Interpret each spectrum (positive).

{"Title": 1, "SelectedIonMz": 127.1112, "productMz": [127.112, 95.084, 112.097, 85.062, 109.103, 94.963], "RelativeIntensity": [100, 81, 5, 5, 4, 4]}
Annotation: Likely formula C8H14O ([M+H]+, ion C8H15O+). tR 368 s.

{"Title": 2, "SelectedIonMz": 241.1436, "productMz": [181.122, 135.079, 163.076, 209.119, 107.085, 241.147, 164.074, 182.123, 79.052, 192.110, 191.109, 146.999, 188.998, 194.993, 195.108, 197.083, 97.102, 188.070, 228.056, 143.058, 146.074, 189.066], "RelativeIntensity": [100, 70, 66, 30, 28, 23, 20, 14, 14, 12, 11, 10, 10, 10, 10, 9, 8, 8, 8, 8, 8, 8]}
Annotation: Best ion formula, uncertain: C13H21O4+. This scan alone may not settle the call. tR 342 s.

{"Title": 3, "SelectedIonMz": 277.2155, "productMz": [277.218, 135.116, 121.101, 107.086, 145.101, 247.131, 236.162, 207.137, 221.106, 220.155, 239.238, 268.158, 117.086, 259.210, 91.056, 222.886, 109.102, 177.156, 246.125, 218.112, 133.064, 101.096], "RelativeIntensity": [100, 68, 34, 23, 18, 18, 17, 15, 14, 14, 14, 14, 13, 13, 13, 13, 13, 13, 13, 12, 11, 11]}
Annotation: Best ion formula, uncertain: C18H29O2+. tR 411 s.

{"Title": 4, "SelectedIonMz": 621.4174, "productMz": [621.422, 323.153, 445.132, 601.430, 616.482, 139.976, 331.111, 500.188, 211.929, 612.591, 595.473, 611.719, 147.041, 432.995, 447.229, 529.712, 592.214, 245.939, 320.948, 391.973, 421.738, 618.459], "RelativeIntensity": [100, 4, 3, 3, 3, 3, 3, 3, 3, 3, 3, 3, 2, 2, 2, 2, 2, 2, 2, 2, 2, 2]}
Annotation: Ion formula C30H62NaO11+; adduct and structure open. Another ion of the same compound would help confirm this. tR 353 s.

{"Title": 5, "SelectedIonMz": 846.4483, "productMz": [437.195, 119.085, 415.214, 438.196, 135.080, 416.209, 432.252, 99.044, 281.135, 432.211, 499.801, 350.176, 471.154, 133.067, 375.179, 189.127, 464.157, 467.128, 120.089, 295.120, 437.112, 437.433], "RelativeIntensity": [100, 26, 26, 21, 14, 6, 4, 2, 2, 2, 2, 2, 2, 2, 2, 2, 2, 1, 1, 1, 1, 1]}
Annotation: Tentatively Dimethyldibenzylidene sorbitol, Cc1ccc(C2OC3COC(c4ccc(C)c(C)c4)OC3C(C(O)CO)O2)cc1C or a related isomer (C24H30O6, [2M+NH4]+). Another ion of the same compound would help confirm this. tR 369 s.

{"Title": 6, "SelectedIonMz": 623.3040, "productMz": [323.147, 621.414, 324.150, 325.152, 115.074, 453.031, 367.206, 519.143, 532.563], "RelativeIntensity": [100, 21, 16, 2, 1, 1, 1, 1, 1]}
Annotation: Best ion formula, uncertain: C30H48NaO12+. tR 350 s.

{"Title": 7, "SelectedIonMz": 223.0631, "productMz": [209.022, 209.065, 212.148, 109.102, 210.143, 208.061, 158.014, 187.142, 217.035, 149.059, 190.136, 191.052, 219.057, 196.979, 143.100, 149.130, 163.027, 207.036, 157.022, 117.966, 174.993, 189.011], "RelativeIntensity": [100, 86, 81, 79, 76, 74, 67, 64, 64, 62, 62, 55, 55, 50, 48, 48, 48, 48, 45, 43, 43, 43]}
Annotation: Likely metal adduct ion. This scan alone may not settle the call. tR 331 s.

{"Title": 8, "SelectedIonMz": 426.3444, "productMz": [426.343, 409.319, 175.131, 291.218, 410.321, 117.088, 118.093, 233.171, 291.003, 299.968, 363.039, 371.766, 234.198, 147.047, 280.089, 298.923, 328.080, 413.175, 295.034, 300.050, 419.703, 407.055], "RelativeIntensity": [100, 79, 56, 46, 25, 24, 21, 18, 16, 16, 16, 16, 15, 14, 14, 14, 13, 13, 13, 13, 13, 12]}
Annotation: Mass differences fit NH3 to 409.319. tR 359 s.

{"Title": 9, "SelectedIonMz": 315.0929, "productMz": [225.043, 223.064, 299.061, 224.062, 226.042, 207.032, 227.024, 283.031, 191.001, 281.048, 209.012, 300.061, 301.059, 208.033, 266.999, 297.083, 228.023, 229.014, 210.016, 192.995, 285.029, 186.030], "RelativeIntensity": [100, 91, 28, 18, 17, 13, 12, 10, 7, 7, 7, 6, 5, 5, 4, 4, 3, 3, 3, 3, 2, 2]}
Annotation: Likely siloxane background ion. tR 397 s.

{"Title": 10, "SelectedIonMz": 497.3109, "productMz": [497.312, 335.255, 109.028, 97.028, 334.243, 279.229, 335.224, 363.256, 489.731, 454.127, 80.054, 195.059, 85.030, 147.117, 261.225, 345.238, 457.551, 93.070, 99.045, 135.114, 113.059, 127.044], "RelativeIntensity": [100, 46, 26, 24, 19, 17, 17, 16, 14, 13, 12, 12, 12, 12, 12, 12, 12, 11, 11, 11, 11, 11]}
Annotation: Best ion formula, uncertain: C27H45O8+. tR 413 s.

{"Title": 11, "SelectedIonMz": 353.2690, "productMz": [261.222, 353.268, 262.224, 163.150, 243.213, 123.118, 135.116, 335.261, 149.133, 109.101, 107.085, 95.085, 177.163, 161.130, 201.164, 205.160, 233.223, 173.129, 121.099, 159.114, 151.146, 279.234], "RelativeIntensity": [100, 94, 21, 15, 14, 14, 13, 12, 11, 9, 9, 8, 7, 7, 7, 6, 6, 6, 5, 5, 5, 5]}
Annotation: Probably MG 18:3, C21H36O4, as [M+H]+. tR 423 s.

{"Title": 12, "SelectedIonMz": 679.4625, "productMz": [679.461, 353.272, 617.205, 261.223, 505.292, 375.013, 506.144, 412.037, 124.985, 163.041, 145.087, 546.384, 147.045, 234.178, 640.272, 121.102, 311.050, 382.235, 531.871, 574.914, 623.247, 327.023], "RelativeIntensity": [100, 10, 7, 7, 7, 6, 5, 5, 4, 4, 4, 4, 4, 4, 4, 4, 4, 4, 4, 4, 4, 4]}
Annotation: Best ion formula, uncertain: C33H68NaO12+. Another ion of the same compound would help confirm this. tR 381 s.

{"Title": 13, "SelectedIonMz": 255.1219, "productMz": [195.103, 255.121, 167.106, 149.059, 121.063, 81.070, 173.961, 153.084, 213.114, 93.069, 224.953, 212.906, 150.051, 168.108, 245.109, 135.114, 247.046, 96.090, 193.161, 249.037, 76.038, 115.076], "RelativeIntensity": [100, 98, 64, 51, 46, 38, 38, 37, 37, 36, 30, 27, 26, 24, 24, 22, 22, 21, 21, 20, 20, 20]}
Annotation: Best ion formula, uncertain: C13H19O5+. tR 360 s.

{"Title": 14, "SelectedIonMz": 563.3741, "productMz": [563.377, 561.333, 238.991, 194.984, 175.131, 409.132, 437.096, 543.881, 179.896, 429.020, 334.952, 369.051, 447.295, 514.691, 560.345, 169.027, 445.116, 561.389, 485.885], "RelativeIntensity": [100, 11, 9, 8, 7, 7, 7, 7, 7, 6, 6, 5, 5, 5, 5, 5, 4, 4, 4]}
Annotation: Best ion formula, uncertain: C27H56NaO10+. Another ion of the same compound would help confirm this. tR 325 s.

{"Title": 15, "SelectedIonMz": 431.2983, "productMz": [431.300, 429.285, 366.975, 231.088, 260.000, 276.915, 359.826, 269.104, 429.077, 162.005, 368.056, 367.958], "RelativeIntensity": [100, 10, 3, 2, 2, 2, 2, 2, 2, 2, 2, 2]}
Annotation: Best ion formula, uncertain: C21H44NaO7+. Another ion of the same compound would help confirm this. tR 357 s.

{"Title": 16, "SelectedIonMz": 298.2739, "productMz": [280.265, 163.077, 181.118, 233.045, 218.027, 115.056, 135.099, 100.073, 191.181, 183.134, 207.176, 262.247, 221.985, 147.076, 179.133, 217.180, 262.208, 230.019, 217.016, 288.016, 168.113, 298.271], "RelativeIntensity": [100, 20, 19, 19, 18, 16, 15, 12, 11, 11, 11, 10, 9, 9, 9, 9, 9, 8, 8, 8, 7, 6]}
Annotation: Ion formula C18H36NO2+; adduct and structure open. Much of the strong signal is not assigned to this ion. tR 381 s.

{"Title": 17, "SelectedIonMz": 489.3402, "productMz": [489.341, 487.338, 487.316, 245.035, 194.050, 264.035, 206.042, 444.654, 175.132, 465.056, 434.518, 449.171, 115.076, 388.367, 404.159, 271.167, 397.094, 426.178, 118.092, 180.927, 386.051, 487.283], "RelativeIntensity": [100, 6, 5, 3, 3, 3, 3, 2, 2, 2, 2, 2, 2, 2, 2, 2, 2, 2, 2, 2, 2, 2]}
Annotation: Best ion formula, uncertain: C24H50NaO8+. Another ion of the same compound would help confirm this. tR 394 s.

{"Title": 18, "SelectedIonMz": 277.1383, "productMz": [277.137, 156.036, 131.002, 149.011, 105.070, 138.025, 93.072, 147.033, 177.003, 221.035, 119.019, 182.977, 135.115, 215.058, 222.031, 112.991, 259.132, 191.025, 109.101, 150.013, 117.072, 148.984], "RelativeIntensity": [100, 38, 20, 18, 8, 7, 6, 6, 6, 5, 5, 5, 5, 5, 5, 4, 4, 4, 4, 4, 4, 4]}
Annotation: Unknown. tR 414 s.

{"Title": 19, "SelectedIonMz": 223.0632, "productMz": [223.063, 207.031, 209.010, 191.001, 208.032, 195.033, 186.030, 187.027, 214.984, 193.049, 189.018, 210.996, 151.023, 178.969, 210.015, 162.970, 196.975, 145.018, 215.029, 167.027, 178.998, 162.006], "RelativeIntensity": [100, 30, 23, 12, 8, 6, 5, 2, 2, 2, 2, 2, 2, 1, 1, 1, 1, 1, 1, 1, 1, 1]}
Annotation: Likely siloxane background ion. This scan alone may not settle the call. tR 397 s.

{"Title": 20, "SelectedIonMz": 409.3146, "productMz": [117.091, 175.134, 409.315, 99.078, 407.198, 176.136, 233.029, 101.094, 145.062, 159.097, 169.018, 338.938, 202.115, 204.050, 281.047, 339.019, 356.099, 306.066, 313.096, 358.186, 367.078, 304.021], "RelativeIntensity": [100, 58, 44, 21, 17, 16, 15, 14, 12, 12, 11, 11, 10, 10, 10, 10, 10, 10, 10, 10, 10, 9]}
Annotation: Best ion formula, uncertain: C21H45O7+. This scan alone may not settle the call. tR 358 s.

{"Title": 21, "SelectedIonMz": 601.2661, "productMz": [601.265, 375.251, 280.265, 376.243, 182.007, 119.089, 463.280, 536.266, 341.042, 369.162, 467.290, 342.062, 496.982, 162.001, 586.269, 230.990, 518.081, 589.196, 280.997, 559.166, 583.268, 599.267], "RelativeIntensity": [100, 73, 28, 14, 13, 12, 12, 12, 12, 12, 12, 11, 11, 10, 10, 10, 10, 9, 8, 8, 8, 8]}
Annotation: Best ion formula, uncertain: C27H46NaO11S+. Another ion of the same compound would help confirm this. tR 382 s.

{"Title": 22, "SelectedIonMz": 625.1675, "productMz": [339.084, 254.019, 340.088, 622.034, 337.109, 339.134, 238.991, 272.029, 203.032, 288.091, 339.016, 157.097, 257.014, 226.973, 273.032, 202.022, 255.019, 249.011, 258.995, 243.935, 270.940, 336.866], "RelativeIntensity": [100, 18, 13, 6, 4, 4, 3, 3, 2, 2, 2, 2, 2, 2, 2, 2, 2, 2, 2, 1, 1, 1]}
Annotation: Best ion formula, uncertain: C33H30NaO11+. Likely class: Coumarins and derivatives. tR 304 s.
Possible structures for C33H30O11 [M+Na]+ (probability): COc1c2c(c(OCC3OC3(C)C)c3occc13)OC1(C=C2)OC(COc2c3ccoc3cc3oc(=O)ccc23)C(C)(C)O1 0.12 | C=C(C)C(COc1c2occc2c(OC)c2ccc(=O)oc12)OC(C)(C)C(O)COc1c2ccoc2cc2oc(=O)ccc12 0.07 | COc1c2ccoc2c(OCC2OC3(C=Cc4cc5ccoc5c(OCC5OC5(C)C)c4O3)OC2(C)C)c2oc(=O)ccc12 (in silico) 0.03 | other 0.78

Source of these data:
Sample origin: Citrus medica
Mass spectrometer: maXis 4G
Preparation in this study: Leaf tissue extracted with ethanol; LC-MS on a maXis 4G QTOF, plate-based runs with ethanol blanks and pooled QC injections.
Extract: ethanol
Strain: Citron
Material: leaf
Data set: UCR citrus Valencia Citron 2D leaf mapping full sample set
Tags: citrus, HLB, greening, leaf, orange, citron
